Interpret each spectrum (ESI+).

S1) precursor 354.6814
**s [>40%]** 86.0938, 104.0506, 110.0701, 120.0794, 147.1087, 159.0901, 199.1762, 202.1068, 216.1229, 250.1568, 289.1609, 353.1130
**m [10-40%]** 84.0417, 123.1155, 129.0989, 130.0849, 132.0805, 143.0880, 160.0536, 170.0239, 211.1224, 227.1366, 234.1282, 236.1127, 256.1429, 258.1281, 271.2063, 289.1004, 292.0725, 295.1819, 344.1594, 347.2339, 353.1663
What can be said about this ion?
By mass alone: 123.1155 C9H15+, 120.0794 C8H10N+, 110.0701 C5H8N3+. Often a marker: 120.0794 (phenylalanine immonium), 110.0701 (histidine immonium); isomers are possible. No confident formula. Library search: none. It comes off at 191 s.

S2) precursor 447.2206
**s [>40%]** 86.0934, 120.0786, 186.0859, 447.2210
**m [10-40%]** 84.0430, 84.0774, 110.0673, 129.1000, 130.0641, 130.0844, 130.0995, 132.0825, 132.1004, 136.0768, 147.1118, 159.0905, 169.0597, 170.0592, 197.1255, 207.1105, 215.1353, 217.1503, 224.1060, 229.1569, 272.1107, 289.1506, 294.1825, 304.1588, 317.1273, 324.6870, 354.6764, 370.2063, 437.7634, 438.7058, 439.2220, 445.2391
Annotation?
Best ion formula, uncertain: C20H32N4NaO6+. This ion alone may not settle the call. Estimated probability 0.78. It comes off at 194 s.

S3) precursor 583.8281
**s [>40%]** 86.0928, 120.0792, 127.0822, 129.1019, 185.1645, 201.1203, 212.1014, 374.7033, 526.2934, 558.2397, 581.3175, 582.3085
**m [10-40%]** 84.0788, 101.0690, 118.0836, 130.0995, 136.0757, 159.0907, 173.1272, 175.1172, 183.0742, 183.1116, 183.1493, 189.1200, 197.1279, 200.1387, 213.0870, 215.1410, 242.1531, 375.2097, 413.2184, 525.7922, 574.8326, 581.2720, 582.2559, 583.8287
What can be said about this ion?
By mass alone: 159.0907 C10H11N2+, 129.1019 C6H13N2O+, 120.0792 C8H10N+. Often a marker: 159.0907 (tryptophan immonium), 120.0792 (phenylalanine immonium); isomers are possible. No confident formula. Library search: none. It comes off at 209 s.

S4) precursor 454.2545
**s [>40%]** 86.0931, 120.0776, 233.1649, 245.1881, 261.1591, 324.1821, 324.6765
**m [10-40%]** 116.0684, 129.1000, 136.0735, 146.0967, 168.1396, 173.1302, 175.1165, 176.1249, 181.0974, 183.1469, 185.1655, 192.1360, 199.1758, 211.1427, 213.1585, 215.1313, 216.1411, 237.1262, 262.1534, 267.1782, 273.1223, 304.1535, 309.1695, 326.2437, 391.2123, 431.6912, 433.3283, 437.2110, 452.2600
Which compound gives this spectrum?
Best ion formula, uncertain: C22H36N3O7+. It comes off at 223 s.

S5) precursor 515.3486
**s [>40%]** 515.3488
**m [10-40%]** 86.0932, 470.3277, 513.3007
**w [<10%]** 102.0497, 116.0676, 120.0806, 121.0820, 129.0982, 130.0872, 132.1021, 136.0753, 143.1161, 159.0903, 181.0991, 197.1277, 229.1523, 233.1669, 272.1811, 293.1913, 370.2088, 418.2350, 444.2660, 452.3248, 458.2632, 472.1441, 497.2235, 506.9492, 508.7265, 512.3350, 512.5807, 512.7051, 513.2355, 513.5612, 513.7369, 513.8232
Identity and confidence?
By mass alone: 159.0903 C10H11N2+, 136.0753 C8H10NO+, 120.0806 C8H10N+. Often a marker: 159.0903 (tryptophan immonium), 136.0753 (tyrosine immonium), 120.0806 (phenylalanine immonium); isomers are possible. No confident formula. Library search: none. It comes off at 223 s.

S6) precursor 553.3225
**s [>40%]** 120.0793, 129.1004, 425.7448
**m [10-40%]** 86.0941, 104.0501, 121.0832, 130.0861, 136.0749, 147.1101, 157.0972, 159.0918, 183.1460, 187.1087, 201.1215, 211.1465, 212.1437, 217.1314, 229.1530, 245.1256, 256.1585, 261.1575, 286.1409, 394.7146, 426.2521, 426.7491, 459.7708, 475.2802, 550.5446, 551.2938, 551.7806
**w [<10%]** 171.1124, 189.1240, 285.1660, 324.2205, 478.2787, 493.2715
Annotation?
By mass alone: 136.0749 C8H10NO+, 130.0861 C6H12NO2+, 120.0793 C8H10N+. Often a marker: 136.0749 (tyrosine immonium), 120.0793 (phenylalanine immonium); isomers are possible. No confident formula. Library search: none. It comes off at 233 s.

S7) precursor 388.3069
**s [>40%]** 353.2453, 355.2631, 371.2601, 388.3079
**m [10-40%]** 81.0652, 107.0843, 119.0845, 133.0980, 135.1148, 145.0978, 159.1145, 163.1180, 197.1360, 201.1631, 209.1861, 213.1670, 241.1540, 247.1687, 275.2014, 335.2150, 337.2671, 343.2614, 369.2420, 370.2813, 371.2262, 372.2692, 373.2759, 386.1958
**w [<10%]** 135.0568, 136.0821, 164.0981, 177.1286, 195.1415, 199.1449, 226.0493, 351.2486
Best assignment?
By mass alone: 119.0845 C9H11+, 107.0843 C8H11+. No confident formula. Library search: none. It comes off at 326 s.

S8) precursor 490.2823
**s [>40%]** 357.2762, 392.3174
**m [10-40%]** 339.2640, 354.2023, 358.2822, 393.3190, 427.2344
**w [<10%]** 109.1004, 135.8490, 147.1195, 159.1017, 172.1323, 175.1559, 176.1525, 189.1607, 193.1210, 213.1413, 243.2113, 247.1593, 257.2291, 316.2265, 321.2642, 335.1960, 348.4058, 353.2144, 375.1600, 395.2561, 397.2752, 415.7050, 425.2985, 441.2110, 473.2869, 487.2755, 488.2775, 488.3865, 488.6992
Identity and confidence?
Best ion formula, uncertain: C24H44NO7S+. It comes off at 336 s.

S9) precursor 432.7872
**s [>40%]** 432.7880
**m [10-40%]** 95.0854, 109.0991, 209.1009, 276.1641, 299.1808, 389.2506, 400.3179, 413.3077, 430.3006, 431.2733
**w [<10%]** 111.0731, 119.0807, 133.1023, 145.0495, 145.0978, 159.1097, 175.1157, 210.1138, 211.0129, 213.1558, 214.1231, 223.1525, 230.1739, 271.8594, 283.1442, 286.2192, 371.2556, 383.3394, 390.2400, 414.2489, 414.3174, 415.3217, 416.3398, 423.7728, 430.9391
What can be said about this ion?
By mass alone: 119.0807 C4H11N2O2+, 95.0854 C7H11+. No confident formula. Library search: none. It comes off at 350 s.

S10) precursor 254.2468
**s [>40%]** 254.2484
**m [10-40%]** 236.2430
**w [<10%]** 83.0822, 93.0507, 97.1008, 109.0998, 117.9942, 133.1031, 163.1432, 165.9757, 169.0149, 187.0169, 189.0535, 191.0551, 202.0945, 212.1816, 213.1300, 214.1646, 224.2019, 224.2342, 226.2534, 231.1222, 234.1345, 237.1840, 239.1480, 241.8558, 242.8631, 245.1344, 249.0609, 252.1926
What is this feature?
Mass differences fit CH2O to 224.2342. By mass alone: 109.0998 C8H13+, 97.1008 C7H13+. No confident formula. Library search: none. It comes off at 365 s.

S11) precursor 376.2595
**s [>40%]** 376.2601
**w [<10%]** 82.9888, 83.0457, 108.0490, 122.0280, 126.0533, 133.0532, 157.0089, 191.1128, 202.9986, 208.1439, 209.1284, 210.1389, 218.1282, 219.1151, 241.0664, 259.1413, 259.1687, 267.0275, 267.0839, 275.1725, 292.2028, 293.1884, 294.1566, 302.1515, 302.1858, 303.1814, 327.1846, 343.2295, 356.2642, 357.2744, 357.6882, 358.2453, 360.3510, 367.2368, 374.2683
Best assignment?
Tentative formulas, best first: C19H39NO4P+ 0.19. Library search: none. It comes off at 366 s.

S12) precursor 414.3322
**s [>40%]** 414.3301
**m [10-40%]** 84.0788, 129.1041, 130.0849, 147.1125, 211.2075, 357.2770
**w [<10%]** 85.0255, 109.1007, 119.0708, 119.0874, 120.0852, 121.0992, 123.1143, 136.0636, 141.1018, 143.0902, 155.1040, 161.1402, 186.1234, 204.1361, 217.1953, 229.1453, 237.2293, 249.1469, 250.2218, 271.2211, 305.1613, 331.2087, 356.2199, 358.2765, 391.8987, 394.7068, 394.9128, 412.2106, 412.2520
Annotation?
Fragments: 204.1361 C13H18NO+, 186.1234 C8H16N3O2+, 147.1125 C6H15N2O2+, 141.1018 C7H13N2O+, 130.0849 C6H12NO2+, 109.1007 C8H13+. Best ion formula, uncertain: C22H44N3O4+. It comes off at 372 s.

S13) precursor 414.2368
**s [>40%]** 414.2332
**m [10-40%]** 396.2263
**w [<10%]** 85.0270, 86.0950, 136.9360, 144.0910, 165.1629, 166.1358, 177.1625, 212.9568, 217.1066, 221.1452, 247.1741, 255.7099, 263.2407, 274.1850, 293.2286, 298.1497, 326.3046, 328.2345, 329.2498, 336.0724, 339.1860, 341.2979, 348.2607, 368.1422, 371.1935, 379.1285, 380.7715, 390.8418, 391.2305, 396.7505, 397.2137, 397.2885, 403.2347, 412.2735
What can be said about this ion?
Mass differences fit C3H2O3 to 328.2345. By mass alone: 165.1629 C12H21+, 86.0950 C5H12N+. Often a marker: 86.0950 (leucine or isoleucine immonium); isomers are possible. No confident formula. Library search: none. It comes off at 424 s.

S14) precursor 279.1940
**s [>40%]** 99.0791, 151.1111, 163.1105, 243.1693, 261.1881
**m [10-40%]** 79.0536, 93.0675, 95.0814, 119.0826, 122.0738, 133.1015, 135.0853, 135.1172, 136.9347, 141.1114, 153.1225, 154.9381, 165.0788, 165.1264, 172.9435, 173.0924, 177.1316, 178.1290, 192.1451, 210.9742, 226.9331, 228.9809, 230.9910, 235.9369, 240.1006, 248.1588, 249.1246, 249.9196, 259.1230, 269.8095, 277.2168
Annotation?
By mass alone: 165.1264 C11H17O+, 151.1111 C10H15O+, 79.0536 C6H7+. No confident formula. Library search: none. It comes off at 426 s.

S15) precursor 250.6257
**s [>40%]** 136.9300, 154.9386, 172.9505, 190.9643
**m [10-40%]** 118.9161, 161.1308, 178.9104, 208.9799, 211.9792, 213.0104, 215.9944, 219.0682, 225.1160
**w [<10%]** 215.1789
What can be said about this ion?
Reads as inorganic or metal-containing ion. Estimated probability 0.65. It comes off at 450 s.

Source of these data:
Sample origin: Mus musculus
Acquired on: maXis
Preparation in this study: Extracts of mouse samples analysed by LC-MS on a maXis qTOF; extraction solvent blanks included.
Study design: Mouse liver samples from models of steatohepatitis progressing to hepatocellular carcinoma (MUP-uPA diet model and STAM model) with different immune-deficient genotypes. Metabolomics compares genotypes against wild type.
Genotype: Iga knockout
Model: MUP-uPA
Dataset: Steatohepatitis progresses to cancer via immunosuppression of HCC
